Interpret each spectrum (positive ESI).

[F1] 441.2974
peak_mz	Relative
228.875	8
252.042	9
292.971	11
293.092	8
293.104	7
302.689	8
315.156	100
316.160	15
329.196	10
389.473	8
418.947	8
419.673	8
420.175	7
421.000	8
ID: [M+Na]+ of C26H42O4; probably Diisononyl phthalate, CC(C)CCCCCCOC(=O)c1ccccc1C(=O)OCCCCCCC(C)C or a near isomer. Likely class: Benzene and substituted derivatives. A better scan would help confirm this. tR 1670 s.
Assigned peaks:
- 315.156: C17H24NaO4+ (C9H18 lost)
Possible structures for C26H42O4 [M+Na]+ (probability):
- Diisononyl phthalate, CC(C)CCCCCCOC(=O)c1ccccc1C(=O)OCCCCCCC(C)C, p=47%
- Bis(3,5,5-trimethylhexyl) phthalate, CC(CCOC(=O)c1ccccc1C(=O)OCCC(C)CC(C)(C)C)CC(C)(C)C, p=9%
- Di(2,6-dimethyl-4-heptyl) phthalate, CC(C)CC(CC(C)C)OC(=O)c1ccccc1C(=O)OC(CC(C)C)CC(C)C, p=6%
- bis(2,4-dimethylheptyl) benzene-1,2-dicarboxylate, CCCC(C)CC(C)COC(=O)c1ccccc1C(=O)OCC(C)CC(C)CCC, p=5%
- Dinonyl phthalate, CCCCCCCCCOC(=O)c1ccccc1C(=O)OCCCCCCCCC, p=5%
- none of these, p=28%

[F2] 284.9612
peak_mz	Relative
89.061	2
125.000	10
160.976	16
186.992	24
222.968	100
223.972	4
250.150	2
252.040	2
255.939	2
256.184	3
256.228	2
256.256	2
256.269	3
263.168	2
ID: Tentative composition C6H13Cl3O4P+. The call may need more than this one scan. tR 1672 s.
Possible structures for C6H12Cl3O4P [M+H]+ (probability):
- Tris(2-chloroethyl) phosphate, O=P(OCCCl)(OCCCl)OCCCl, p=51%
- none of these, p=49%

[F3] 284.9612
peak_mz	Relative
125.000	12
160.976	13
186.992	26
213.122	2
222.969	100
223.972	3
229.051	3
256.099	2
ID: [M+H]+ of C6H12Cl3O4P; a weak lead is Tris(2-chloroethyl) phosphate, O=P(OCCCl)(OCCCl)OCCCl or something close to it. tR 1677 s.
Possible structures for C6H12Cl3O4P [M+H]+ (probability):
- Tris(2-chloroethyl) phosphate, O=P(OCCCl)(OCCCl)OCCCl, p=43%
- none of these, p=57%

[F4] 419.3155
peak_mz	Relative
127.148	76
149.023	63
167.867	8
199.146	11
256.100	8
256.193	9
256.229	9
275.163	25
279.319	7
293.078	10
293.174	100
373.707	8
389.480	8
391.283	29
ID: [M+H]+ of C26H42O4; a weak lead is Diisononyl phthalate, CC(C)CCCCCCOC(=O)c1ccccc1C(=O)OCCCCCCC(C)C or something close to it. Another ion of the same compound would help confirm this. tR 1698 s.
Assigned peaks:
- 127.148: C9H19+
- 149.023: C8H5O3+
- 275.163: C17H23O3+ (C9H20O lost)
- 293.174: C17H25O4+ (C9H18 lost)
- 391.283: C24H39O4+ (C2H4 lost)

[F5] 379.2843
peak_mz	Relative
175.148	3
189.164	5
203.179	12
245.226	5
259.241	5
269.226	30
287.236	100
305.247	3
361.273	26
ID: Ion C23H39O4+, likely [M+H]+ of C23H38O4; structure open. tR 1709 s.
Assigned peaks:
- 189.164: C14H21+ (C9H18O4 lost)
- 203.179: C15H23+ (C8H16O4 lost)
- 245.226: C18H29+ (C5H10O4 lost)
- 259.241: C19H31+ (C4H8O4 lost)
- 269.226: C20H29+ (C3H10O4 lost)
- 287.236: C20H31O+ (C3H8O3 lost)
- 361.273: C23H37O3+ (H2O lost)

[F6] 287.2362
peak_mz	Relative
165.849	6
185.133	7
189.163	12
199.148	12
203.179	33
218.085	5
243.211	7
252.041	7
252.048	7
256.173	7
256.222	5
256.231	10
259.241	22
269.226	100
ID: Tentatively the lipid FA 20:4 (C20H32O2, [M+H-H2O]+). A better scan would help confirm this. tR 1715 s.
Assigned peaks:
- 185.133: C14H17+ (C6H14O lost)
- 189.163: C14H21+ (C6H10O lost)
- 199.148: C15H19+ (C5H12O lost)
- 203.179: C15H23+ (C5H8O lost)
- 243.211: C18H27+ (C2H4O lost)
- 259.241: C19H31+ (CO lost)
- 269.226: C20H29+ (H2O lost)

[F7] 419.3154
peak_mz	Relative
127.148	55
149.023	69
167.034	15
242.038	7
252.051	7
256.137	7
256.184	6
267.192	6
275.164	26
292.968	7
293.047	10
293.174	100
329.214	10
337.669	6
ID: [M+H]+ of C26H42O4; a weak lead is Diisononyl phthalate, CC(C)CCCCCCOC(=O)c1ccccc1C(=O)OCCCCCCC(C)C or something close to it. Another ion of the same compound would help confirm this. tR 1730 s.
Assigned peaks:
- 127.148: C9H19+
- 149.023: C8H5O3+
- 167.034: C8H7O4+
- 275.164: C17H23O3+ (C9H20O lost)
- 293.174: C17H25O4+ (C9H18 lost)

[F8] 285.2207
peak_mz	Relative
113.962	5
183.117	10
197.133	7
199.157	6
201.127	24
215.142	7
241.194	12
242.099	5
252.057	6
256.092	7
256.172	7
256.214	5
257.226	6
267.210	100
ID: Tentative composition C20H29O+. A better scan would help confirm this. tR 1745 s.
Assigned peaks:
- 183.117: C14H15+ (C6H14O lost)
- 197.133: C15H17+ (C5H12O lost)
- 201.127: C14H17O+ (C6H12 lost)
- 215.142: C15H19O+ (C5H10 lost)
- 241.194: C18H25+ (C2H4O lost)
- 257.226: C19H29+ (CO lost)
- 267.210: C20H27+ (H2O lost)

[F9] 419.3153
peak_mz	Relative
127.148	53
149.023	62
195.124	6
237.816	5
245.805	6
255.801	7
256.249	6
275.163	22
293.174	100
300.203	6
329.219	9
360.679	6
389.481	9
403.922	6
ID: Ion C26H43O4+, likely [M+H]+ of C26H42O4; structure open. A better scan would help confirm this. tR 1749 s.
Assigned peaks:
- 127.148: C9H19+
- 149.023: C8H5O3+
- 275.163: C17H23O3+ (C9H20O lost)
- 293.174: C17H25O4+ (C9H18 lost)

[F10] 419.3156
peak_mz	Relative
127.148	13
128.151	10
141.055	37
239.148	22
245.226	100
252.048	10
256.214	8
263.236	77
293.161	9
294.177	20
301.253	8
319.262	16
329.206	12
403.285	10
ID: Ion C26H43O4+, likely [M+H]+ of C26H42O4; structure open. tR 1756 s.
Assigned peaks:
- 127.148: C9H19+
- 141.055: C7H9O3+
- 245.226: C18H29+ (C8H14O4 lost)
- 263.236: C18H31O+ (C8H12O3 lost)
- 301.253: C21H33O+ (C5H10O3 lost)
- 403.285: C25H39O4+ (CH4 lost)

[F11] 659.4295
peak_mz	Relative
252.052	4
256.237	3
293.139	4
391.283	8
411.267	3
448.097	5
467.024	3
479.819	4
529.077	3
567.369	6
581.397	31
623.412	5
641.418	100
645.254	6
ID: [M+H]+ of C42H58O6, probably Fucoxanthin, CC(=O)OC1CC(C)(C)C(=C=CC(C)=CC=CC(C)=CC=CC=C(C)C=CC=C(C)C(=O)CC23OC2(C)CC(O)CC3(C)C)C(C)(O)C1. tR 1761 s.
Assigned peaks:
- 391.283: C24H39O4+
- 567.369: C35H51O6+ (C7H8 lost)
- 581.397: C40H53O3+ (C2H6O3 lost)
- 641.418: C42H57O5+ (H2O lost)
Possible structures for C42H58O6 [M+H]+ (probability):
- Fucoxanthin, CC(=O)OC1CC(C)(C)C(=C=CC(C)=CC=CC(C)=CC=CC=C(C)C=CC=C(C)C(=O)CC23OC2(C)CC(O)CC3(C)C)C(C)(O)C1, p=90%
- none of these, p=10%

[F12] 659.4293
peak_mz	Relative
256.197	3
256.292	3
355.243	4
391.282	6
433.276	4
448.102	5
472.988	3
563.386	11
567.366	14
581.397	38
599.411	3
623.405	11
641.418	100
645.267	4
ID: Composition C42H59O6+; not identified further. A better scan would help confirm this. tR 1764 s.

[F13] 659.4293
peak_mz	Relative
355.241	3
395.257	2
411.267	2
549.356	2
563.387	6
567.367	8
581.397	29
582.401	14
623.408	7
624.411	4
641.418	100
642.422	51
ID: Tentatively Fucoxanthin, CC(=O)OC1CC(C)(C)C(=C=CC(C)=CC=CC(C)=CC=CC=C(C)C=CC=C(C)C(=O)CC23OC2(C)CC(O)CC3(C)C)C(C)(O)C1 (C42H58O6, [M+H]+). Likely class: Prenol lipids. tR 1766 s.
Assigned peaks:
- 563.387: C40H51O2+ (C2H8O4 lost)
- 567.367: C35H51O6+ (C7H8 lost)
- 623.408: C42H55O4+ (2 H2O lost)
- 641.418: C42H57O5+ (H2O lost)
Possible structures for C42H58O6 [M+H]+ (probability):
- Fucoxanthin, CC(=O)OC1CC(C)(C)C(=C=CC(C)=CC=CC(C)=CC=CC=C(C)C=CC=C(C)C(=O)CC23OC2(C)CC(O)CC3(C)C)C(C)(O)C1, p=69%
- CC(=O)OC1CC(O)C(=C=C(C)C(C)=CC=CC(C)=CC=CC=C(C)C=CC=C(C)C(=O)CC23OC2(C)CC(O)CC3(C)C)C(C)(C)C1, p=4%
- CC(=O)OC1CC(C)(C)C(=CCC(C)=CC=CC(C)=CC=CC=C(C)C=CC=C(C)C(=O)CC23OC2(C)CC(O)CC32CC2)C(C)(O)C1, p=3%
- none of these, p=24%

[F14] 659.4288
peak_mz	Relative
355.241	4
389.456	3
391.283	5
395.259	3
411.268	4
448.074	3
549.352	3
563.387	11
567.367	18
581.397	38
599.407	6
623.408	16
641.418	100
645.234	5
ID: Tentative composition C42H59O6+. tR 1769 s.

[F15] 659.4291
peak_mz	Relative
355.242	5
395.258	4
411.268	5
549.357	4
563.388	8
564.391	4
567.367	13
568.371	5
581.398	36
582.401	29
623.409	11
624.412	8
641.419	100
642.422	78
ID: Tentatively Fucoxanthin, CC(=O)OC1CC(C)(C)C(=C=CC(C)=CC=CC(C)=CC=CC=C(C)C=CC=C(C)C(=O)CC23OC2(C)CC(O)CC3(C)C)C(C)(O)C1 (C42H58O6, [M+H]+). Likely class: Prenol lipids. tR 1774 s.
Assigned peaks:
- 355.242: C27H31+
- 395.258: C26H35O3+
- 411.268: C30H35O+
- 549.357: C35H49O5+ (C7H10O lost)
- 563.388: C40H51O2+ (C2H8O4 lost)
- 567.367: C35H51O6+ (C7H8 lost)
- 581.398: C40H53O3+ (C2H6O3 lost)
- 623.409: C42H55O4+ (2 H2O lost)
- 641.419: C42H57O5+ (H2O lost)
Possible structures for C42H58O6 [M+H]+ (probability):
- Fucoxanthin, CC(=O)OC1CC(C)(C)C(=C=CC(C)=CC=CC(C)=CC=CC=C(C)C=CC=C(C)C(=O)CC23OC2(C)CC(O)CC3(C)C)C(C)(O)C1, p=68%
- CC(=O)OC1CC(O)C(=C=C(C)C(C)=CC=CC(C)=CC=CC=C(C)C=CC=C(C)C(=O)CC23OC2(C)CC(O)CC3(C)C)C(C)(C)C1, p=4%
- CC(=O)OC1CC(C)(C)C(=CCC(C)=CC=CC(C)=CC=CC=C(C)C=CC=C(C)C(=O)CC23OC2(C)CC(O)CC32CC2)C(C)(O)C1, p=3%
- none of these, p=25%

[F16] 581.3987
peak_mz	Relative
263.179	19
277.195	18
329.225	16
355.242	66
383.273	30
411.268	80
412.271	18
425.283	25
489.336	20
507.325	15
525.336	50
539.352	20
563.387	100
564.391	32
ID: Ion C40H53O3+, likely [M+H]+ of C40H52O3; structure open. Likely class: Prenol lipids. tR 1776 s.
Assigned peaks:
- 263.179: C20H23+
- 277.195: C21H25+
- 355.242: C27H31+
- 383.273: C29H35+ (C11H18O3 lost)
- 411.268: C30H35O+ (C10H18O2 lost)
- 425.283: C31H37O+ (C9H16O2 lost)
- 489.336: C33H45O3+ (C7H8 lost)
- 507.325: C36H43O2+ (C4H10O lost)
- 525.336: C36H45O3+ (C4H8 lost)
- 539.352: C37H47O3+ (C3H6 lost)
- 563.387: C40H51O2+ (H2O lost)

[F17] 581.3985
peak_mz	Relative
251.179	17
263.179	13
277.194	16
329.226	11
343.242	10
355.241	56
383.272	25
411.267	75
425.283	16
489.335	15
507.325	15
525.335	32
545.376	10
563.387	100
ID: Ion C40H53O3+, likely [M+H]+ of C40H52O3; structure open. Likely class: Prenol lipids. tR 1786 s.
Assigned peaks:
- 251.179: C19H23+
- 263.179: C20H23+
- 277.194: C21H25+
- 329.226: C25H29+
- 343.242: C26H31+
- 355.241: C27H31+
- 383.272: C29H35+ (C11H18O3 lost)
- 411.267: C30H35O+ (C10H18O2 lost)
- 425.283: C31H37O+ (C9H16O2 lost)
- 489.335: C33H45O3+ (C7H8 lost)
- 507.325: C36H43O2+ (C4H10O lost)
- 525.335: C36H45O3+ (C4H8 lost)
- 545.376: C40H49O+ (2 H2O lost)
- 563.387: C40H51O2+ (H2O lost)

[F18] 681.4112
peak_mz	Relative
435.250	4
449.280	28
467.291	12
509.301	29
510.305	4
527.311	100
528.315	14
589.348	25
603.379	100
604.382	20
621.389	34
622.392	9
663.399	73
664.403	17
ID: Composition C42H58NaO6+; not identified further. tR 1789 s.

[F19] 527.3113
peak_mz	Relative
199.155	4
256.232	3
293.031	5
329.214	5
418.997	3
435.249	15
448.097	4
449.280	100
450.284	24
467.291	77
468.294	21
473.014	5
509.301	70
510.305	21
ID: Ion C30H43N2O6+, likely [M+H]+ of C30H42N2O6; structure open. tR 1792 s.
Assigned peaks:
- 435.249: C23H35N2O6+ (C7H8 lost)
- 449.280: C28H37N2O3+ (C2H6O3 lost)
- 467.291: C28H39N2O4+ (C2H4O2 lost)
- 509.301: C30H41N2O5+ (H2O lost)

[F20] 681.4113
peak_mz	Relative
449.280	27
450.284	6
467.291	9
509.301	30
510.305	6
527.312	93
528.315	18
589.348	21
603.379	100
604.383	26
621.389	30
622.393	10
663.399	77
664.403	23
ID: Composition C42H58NaO6+; not identified further. tR 1793 s.

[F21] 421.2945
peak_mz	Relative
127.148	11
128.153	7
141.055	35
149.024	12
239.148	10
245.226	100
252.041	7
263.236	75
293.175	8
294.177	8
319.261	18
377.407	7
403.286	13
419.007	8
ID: Tentative composition C25H41O5+. A better scan would help confirm this. tR 1795 s.
Assigned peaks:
- 127.148: C9H19+
- 141.055: C7H9O3+
- 149.024: C8H5O3+
- 245.226: C18H29+ (C7H12O5 lost)
- 263.236: C18H31O+ (C7H10O4 lost)
- 293.175: C17H25O4+ (C8H16O lost)

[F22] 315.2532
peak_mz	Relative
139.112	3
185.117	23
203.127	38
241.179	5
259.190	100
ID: [M+H]+ of C18H34O4, probably Dibutyl sebacate, CCCCOC(=O)CCCCCCCCC(=O)OCCCC. tR 1817 s.
Assigned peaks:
- 185.117: C10H17O3+ (C8H18O lost)
- 203.127: C10H19O4+ (C8H16 lost)
- 241.179: C14H25O3+ from *C(=O)CCCCCCCCC(=O)OCCCC
- 259.190: C14H27O4+ from *OC(=O)CCCCCCCCC(=O)OCCCC
Possible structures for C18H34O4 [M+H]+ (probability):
- Dibutyl sebacate, CCCCOC(=O)CCCCCCCCC(=O)OCCCC, p=87%
- none of these, p=13%

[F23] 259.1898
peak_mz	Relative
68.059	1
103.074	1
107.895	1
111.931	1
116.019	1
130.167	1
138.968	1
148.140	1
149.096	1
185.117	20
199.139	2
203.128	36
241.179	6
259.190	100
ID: Ion C14H27O4+, likely [M+H]+ of C14H26O4; structure open. A better scan would help confirm this. tR 1818 s.
Assigned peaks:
- 185.117: C10H17O3+ (C4H10O lost)
- 203.128: C10H19O4+ (C4H8 lost)
- 241.179: C14H25O3+ (H2O lost)
- 259.190: C14H27O4+ (precursor)
Possible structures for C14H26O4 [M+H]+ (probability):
- dibutyladipate, CCCCOC(=O)CCCCC(=O)OCCCC, p=7%
- Diisobutyl adipate, CC(C)COC(=O)CCCCC(=O)OCC(C)C, p=3%
- 10-butoxy-10-oxodecanoic acid, CCCCOC(=O)CCCCCCCCC(=O)O (in silico), p=3%
- none of these, p=87%

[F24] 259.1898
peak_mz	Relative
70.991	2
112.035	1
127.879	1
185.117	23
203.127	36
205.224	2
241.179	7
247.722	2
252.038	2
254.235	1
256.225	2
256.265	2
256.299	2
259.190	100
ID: Ion C14H27O4+, likely [M+H]+ of C14H26O4; structure open. A better scan would help confirm this. tR 1824 s.
Assigned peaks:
- 185.117: C10H17O3+ (C4H10O lost)
- 203.127: C10H19O4+ (C4H8 lost)
- 241.179: C14H25O3+ (H2O lost)
- 259.190: C14H27O4+ (precursor)
Possible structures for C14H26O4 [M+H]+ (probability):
- dibutyladipate, CCCCOC(=O)CCCCC(=O)OCCCC, p=8%
- Diisobutyl adipate, CC(C)COC(=O)CCCCC(=O)OCC(C)C, p=4%
- 10-butoxy-10-oxodecanoic acid, CCCCOC(=O)CCCCCCCCC(=O)O (in silico), p=3%
- none of these, p=85%

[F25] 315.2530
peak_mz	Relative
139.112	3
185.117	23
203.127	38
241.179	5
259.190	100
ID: [M+H]+ of C18H34O4, probably Dibutyl sebacate, CCCCOC(=O)CCCCCCCCC(=O)OCCCC. Likely class: Fatty Acyls. tR 1828 s.
Assigned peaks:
- 185.117: C10H17O3+ (C8H18O lost)
- 203.127: C10H19O4+ (C8H16 lost)
- 241.179: C14H25O3+ from *C(=O)CCCCCCCCC(=O)OCCCC
- 259.190: C14H27O4+ from *OC(=O)CCCCCCCCC(=O)OCCCC
Possible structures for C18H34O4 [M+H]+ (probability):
- Dibutyl sebacate, CCCCOC(=O)CCCCCCCCC(=O)OCCCC, p=87%
- none of these, p=13%

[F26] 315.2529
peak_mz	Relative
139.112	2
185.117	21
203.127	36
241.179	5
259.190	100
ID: [M+H]+ of C18H34O4, probably Dibutyl sebacate, CCCCOC(=O)CCCCCCCCC(=O)OCCCC. Likely class: Fatty Acyls. tR 1834 s.
Assigned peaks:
- 185.117: C10H17O3+ (C8H18O lost)
- 203.127: C10H19O4+ (C8H16 lost)
- 241.179: C14H25O3+ from *C(=O)CCCCCCCCC(=O)OCCCC
- 259.190: C14H27O4+ from *OC(=O)CCCCCCCCC(=O)OCCCC
Possible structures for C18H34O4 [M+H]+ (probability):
- Dibutyl sebacate, CCCCOC(=O)CCCCCCCCC(=O)OCCCC, p=87%
- none of these, p=13%

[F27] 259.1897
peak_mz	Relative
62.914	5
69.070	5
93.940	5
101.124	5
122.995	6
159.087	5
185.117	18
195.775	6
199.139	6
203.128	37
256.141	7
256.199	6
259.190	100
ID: Tentative composition C14H27O4+. A better scan would help confirm this. tR 1835 s.
Assigned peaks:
- 69.070: C5H9+ (C9H18O4 lost)
- 185.117: C10H17O3+ (C4H10O lost)
- 203.128: C10H19O4+ (C4H8 lost)
- 259.190: C14H27O4+ (precursor)

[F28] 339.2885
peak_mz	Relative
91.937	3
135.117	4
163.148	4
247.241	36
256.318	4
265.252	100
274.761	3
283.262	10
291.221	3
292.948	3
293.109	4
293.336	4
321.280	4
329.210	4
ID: Tentative composition C21H39O3+. Another ion of the same compound would help confirm this. tR 1859 s.
Assigned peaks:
- 163.148: C12H19+ (C9H20O3 lost)
- 247.241: C18H31+ (C3H8O3 lost)
- 265.252: C18H33O+ (C3H6O2 lost)
- 283.262: C18H35O2+ (C3H4O lost)

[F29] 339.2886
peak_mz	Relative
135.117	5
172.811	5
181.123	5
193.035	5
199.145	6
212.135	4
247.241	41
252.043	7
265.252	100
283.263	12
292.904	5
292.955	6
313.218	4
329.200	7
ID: Tentative composition C21H39O3+. Another ion of the same compound would help confirm this. tR 1864 s.
Assigned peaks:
- 135.117: C10H15+
- 181.123: C11H17O2+ (C10H22O lost)
- 247.241: C18H31+ (C3H8O3 lost)
- 265.252: C18H33O+ (C3H6O2 lost)
- 283.263: C18H35O2+ (C3H4O lost)

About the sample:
Source: Fucus serratus
MS platform: LTQ Orbitrap
Material: seaweed tissue extract
Extract: ethyl acetate
Project: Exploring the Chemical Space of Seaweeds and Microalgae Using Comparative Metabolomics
